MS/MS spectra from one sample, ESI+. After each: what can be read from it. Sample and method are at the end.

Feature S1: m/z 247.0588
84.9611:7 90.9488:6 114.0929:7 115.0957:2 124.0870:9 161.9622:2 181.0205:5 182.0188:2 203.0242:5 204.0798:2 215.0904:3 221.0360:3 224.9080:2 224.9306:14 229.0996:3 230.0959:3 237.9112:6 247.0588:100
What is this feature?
The ion is C9H12KN4O2+. Another ion of the same compound would help confirm this. RT 0.7 min.

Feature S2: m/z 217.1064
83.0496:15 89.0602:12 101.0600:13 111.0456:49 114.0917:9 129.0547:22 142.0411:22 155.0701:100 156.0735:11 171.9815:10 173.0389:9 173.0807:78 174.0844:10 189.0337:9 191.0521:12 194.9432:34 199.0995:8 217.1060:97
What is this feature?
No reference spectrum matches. No confident formula. Fragments with one fitting formula: 129.0547 C6H9O3+, 114.0917 C6H12NO+, 101.0600 C5H9O2+, 89.0602 C4H9O2+, 83.0496 C5H7O+. RT 0.7 min.

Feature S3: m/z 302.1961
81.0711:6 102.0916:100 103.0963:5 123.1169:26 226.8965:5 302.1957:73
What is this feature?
Assigned ions: 123.1169 C9H15+, 102.0916 C5H12NO+. Tentatively CC1(C)CC(OC(=O)CCC(=O)O)CC(C)(C)N1CCO (C15H27NO5, [M+H]+). Estimated probability 0.66. RT 0.7 min.
Candidates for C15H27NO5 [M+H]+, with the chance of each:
CC1(C)CC(OC(=O)CCC(=O)O)CC(C)(C)N1CCO, p=0.66
CC1(C)CC(O)CC(C)(C)N1CCOC(=O)CCC(=O)O, p=0.05
CCON1C(C)(C)CC(OC(=O)CCC(=O)O)CC1(C)C, p=0.04
CC(O)N1C(C)(C)CC(OC(=O)CCC(=O)O)CC1(C)C, p=0.03
other, p=0.22

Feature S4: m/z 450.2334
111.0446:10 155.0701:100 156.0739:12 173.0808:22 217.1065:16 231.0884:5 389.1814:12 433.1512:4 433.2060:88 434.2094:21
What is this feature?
[M+NH4]+ of C20H32O10, probably 1,4,7,14,17,20-hexaoxacyclohexacosane-8,13,21,26-tetrone, O=C1CCCCC(=O)OCCOCCOC(=O)CCCCC(=O)OCCOCCO1. RT 0.7 min.

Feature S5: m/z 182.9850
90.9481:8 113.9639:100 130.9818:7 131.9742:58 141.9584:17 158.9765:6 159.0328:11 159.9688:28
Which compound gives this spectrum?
Reads as inorganic or metal-containing ion. Estimated probability 0.80. RT 0.8 min.

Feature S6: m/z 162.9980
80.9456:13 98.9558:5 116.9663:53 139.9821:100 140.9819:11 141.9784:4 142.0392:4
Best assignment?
Reads as inorganic or metal-containing ion. Estimated probability 0.80. RT 0.8 min.

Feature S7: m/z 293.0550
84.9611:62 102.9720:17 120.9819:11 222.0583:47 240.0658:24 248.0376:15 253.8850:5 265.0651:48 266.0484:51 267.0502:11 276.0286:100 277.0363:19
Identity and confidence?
Reads as iron adduct ion (FeC10H18N2O3Na+). Estimated probability 0.80. RT 0.8 min.

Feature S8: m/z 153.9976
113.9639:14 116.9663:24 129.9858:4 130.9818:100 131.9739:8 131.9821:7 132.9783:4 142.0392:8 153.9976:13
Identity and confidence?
Reads as inorganic or metal-containing ion. Estimated probability 0.80. RT 0.8 min.

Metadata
Species: Homo sapiens
Acquired on: Q Exactive
Study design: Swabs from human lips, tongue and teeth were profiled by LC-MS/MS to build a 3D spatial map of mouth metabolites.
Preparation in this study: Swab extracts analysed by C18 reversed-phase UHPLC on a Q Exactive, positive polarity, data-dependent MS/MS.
Method: C18 RP-UHPLC, Q Exactive, positive mode
Material: mouth swab
Data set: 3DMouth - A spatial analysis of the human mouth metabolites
Keywords: Human, Swab, Mouth, Teeth
